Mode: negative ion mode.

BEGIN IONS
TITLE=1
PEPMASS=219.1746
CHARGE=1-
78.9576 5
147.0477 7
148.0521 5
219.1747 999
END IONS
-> Ion formula probably C15H23O-. This scan alone may not settle the call. Retention time: 11.5 min. Collision energy 35.

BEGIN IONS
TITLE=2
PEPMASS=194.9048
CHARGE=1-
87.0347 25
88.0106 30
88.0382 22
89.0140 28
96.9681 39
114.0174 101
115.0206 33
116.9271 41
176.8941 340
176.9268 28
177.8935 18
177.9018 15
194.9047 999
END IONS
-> Likely inorganic or metal-containing ion. Retention time: 11.6 min. Collision energy 35.

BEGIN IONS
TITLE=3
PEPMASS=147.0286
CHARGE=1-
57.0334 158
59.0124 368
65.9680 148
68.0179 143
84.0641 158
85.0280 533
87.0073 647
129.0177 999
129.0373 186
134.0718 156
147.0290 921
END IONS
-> Composition C5H7O5-; not identified further. Retention time: 11.6 min. Collision energy 35.

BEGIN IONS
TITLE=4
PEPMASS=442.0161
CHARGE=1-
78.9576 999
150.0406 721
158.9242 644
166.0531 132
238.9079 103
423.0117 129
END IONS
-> [M-H]- of C10H15N5O11P2, probably Guanosine diphosphate, Nc1nc(=O)c2ncn(C3OC(COP(=O)(O)OP(=O)(O)O)C(O)C3O)c2[nH]1. Retention time: 11.7 min. Collision energy 35.

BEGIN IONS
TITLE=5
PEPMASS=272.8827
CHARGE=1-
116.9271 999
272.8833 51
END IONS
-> Likely inorganic or metal-containing ion. Retention time: 11.9 min. Collision energy 35.

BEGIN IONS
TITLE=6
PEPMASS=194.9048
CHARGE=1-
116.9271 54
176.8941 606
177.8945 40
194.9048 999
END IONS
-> Likely inorganic or metal-containing ion. Retention time: 12.0 min. Collision energy 35.

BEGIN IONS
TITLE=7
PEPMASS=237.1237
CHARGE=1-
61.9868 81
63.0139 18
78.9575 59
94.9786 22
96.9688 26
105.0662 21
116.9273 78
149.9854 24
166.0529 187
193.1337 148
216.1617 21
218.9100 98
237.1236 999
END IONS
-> Ion formula probably C12H17N2O3-. This scan alone may not settle the call. Retention time: 12.0 min. Collision energy 35.

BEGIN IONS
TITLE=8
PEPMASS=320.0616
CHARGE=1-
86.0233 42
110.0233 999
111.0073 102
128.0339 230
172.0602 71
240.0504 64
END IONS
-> Ion formula probably C11H14NO10-. This ion alone may not settle the call. Retention time: 12.4 min. Collision energy 35.

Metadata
Organism: Mus musculus
Acquired on: Thermo Q Exactive Orbitrap
Genotype: Akita diabetic dam
Health: diabetic pregnancy (hyperglycemic)
Treatment: 13C-glucose infusion of dam for 3 hours
Time: embryonic day 15
Material: fetal brain
This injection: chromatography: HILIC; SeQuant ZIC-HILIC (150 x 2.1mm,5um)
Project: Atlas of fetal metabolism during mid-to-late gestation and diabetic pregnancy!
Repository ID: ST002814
